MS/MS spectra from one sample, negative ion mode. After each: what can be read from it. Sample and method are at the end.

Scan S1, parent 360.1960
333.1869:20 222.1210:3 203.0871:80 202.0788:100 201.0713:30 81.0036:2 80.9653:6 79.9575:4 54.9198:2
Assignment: Ranked ion formulas (unconfirmed): C24H26NO2- (score 0.39, explains 73%). Eluted at 34 s. CE 40.

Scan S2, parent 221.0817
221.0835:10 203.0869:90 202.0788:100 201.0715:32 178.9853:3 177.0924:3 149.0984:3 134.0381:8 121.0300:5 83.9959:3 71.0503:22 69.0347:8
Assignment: Fragments with one fitting formula: 71.0503 C4H7O-, 69.0347 C4H5O-. Eluted at 34 s. CE 40.

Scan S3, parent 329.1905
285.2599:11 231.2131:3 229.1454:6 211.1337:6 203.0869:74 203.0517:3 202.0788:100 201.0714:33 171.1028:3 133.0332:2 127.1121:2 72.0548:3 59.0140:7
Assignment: Probably not a sample metabolite as such: copper adduct ion, CuC18H34O-. (p = 0.54) The spectrum may be mixed. Eluted at 35 s. CE 40.

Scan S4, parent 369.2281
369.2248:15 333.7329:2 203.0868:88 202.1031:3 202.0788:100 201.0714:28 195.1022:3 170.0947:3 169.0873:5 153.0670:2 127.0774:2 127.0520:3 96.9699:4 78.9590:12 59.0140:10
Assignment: Composition C20H33O6-; not identified further. Another ion of the same compound would help confirm this. Eluted at 35 s. CE 40.

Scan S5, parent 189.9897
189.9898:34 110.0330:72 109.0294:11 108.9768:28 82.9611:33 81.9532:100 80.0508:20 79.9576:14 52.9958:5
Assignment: Composition C6H5O5S-; not identified further. What was isolated is the M+1 isotope of that ion. The spectrum may be mixed. Eluted at 37 s. CE 40.

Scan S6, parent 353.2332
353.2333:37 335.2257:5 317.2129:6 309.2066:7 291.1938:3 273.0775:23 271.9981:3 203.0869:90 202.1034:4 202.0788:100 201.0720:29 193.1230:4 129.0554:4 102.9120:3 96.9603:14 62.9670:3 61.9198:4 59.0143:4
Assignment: Ion formula probably C20H33O5-. This spectrum alone may not be enough to confirm it. Some main peaks are unassigned, so the spectrum may be mixed. Eluted at 37 s. CE 40.

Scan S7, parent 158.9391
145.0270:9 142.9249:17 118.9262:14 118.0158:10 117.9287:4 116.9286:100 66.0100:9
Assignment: Likely inorganic or metal-containing ion. (p = 0.80). Eluted at 39 s. CE 40.

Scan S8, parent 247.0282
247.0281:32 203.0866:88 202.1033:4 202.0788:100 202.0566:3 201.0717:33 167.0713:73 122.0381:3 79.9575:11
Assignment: Ion formula probably C9H11O6S-. Another ion of the same compound would help confirm this. Some main peaks are unassigned, so the spectrum may be mixed. Eluted at 42 s. CE 40.

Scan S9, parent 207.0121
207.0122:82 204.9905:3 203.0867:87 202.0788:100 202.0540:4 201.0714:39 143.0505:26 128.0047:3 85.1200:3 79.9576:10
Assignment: Ion C10H7O3S-, likely [M-H]- of C10H8O3S; structure open. Some main peaks are unassigned, so the spectrum may be mixed. Eluted at 43 s. CE 40.

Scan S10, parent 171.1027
171.1027:100[C9H15O3- (precursor)] 134.1683:4 127.1128:7[C8H15O- (loss of CO2)] 99.0816:4[C6H11O- (loss of C3H4O2)] 66.0100:10 59.0137:8[C2H3O2-]
Assignment: Ion C9H15O3-, likely [M-H]- of C9H16O3; structure open. (p = 0.84). Eluted at 44 s. CE 40.

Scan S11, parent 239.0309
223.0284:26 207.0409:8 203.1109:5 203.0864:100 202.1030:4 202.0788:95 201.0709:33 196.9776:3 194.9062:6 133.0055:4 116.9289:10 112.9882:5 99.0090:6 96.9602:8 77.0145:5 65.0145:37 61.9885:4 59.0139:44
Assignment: Fragments with one fitting formula: 99.0090 C4H3O3-, 59.0139 C2H3O2-. The spectrum may be mixed. Eluted at 44 s. CE 40.

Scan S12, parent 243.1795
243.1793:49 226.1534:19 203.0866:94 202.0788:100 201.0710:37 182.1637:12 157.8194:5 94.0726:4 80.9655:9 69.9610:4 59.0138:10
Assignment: Composition C13H24NO3-; not identified further. What was isolated is the M+1 isotope of that ion. Eluted at 45 s. CE 40.

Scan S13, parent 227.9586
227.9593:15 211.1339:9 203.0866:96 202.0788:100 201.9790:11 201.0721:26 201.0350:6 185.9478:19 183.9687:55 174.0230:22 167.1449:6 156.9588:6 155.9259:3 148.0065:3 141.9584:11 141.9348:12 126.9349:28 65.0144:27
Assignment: Losses from the precursor: C2H2O to 185.9478, CO2 to 183.9687, C3H2O3 to 141.9584. Eluted at 50 s. CE 40.

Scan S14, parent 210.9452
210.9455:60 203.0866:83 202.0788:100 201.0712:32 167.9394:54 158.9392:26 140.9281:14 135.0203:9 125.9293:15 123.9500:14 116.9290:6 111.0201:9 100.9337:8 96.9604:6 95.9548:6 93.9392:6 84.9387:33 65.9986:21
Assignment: Likely inorganic or metal-containing ion. (p = 0.65). Eluted at 50 s. CE 40.

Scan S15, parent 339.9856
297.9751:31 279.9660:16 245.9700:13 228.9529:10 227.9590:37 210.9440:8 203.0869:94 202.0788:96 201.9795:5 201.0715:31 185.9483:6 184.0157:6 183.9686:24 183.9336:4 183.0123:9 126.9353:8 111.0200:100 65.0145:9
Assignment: Losses from the precursor: C2H2O to 297.9751, C2H4O2 to 279.9660. Fragments with one fitting formula: 111.0200 C4H3N2O2-. Eluted at 50 s. CE 40.

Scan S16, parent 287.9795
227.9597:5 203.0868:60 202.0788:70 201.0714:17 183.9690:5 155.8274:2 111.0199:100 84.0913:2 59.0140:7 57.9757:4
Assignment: Ion formula probably C7H5F3NO6S-. Another ion of the same compound would help confirm this. Some main peaks are unassigned, so the spectrum may be mixed. Eluted at 50 s. CE 40.

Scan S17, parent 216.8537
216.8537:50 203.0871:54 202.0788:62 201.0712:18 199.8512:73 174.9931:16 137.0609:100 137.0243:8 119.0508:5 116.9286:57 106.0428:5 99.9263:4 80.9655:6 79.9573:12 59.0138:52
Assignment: No confident match or formula. The spectrum may be mixed. Eluted at 53 s. CE 40.

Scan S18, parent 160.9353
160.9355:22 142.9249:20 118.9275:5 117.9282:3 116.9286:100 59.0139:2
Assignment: Likely inorganic or metal-containing ion. (p = 0.80). Eluted at 57 s. CE 40.

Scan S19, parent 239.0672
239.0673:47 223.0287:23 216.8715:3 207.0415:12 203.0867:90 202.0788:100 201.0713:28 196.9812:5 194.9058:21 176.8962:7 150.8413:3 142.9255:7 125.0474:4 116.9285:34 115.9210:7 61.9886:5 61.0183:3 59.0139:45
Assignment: Fragments with one fitting formula: 59.0139 C2H3O2-. The spectrum may be mixed. Eluted at 57 s. CE 40.

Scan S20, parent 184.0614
161.4450:18 136.0409:23[C7H6NO2- (loss of CH4O2)] 94.0301:100[C5H4NO- (loss of C3H6O3)] 90.7255:18 77.3180:18 66.0350:52[C4H4N-]
Assignment: Ion C8H10NO4-, likely [M-H]- of C8H11NO4; structure open. (p = 0.91). Eluted at 58 s. CE 40.

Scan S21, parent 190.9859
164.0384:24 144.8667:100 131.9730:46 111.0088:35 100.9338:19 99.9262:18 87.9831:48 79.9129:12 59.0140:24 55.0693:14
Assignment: Likely inorganic or metal-containing ion. (p = 0.80). Eluted at 61 s. CE 40.

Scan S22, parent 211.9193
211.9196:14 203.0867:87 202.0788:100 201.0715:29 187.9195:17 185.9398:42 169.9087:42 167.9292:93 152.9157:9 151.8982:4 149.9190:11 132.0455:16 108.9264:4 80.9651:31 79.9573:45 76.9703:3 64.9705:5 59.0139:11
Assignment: Likely inorganic or metal-containing ion. (p = 0.80) The spectrum may be mixed. Eluted at 64 s. CE 40.

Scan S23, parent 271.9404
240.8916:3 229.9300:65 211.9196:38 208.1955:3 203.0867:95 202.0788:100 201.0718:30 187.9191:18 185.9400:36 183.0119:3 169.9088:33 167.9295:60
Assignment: Losses from the precursor: C2H2O to 229.9300, C2H4O2 to 211.9196, C3H2O3 to 185.9400. Eluted at 64 s. CE 40.

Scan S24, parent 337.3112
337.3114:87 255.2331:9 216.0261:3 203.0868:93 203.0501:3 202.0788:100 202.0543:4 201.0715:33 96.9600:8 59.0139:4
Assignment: Composition C22H41O2-; not identified further. Some main peaks are unassigned, so the spectrum may be mixed. Eluted at 64 s. CE 40.

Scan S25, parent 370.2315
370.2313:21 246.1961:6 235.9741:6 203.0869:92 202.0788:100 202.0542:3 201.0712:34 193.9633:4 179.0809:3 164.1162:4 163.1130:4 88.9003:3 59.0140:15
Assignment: Composition C20H33O6-; not identified further. What was isolated is the M+1 isotope of that ion. Eluted at 66 s. CE 40.

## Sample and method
Acquired on: Thermo Orbitrap Exploris 120
Preparation in this study: Colon (25 mg) homogenised in cold 80% methanol, dried, reconstituted; HILIC ( Premier ZHILIC) on Orbitrap Exploris 120, negative ESI, m/z 70-1050, pooled QC runs.
Run type: pooled QC
This injection: chromatography: HILIC; Premier ZHILIC column (2.1 × 100 mm, 1.7 μm); material: Colon
Study: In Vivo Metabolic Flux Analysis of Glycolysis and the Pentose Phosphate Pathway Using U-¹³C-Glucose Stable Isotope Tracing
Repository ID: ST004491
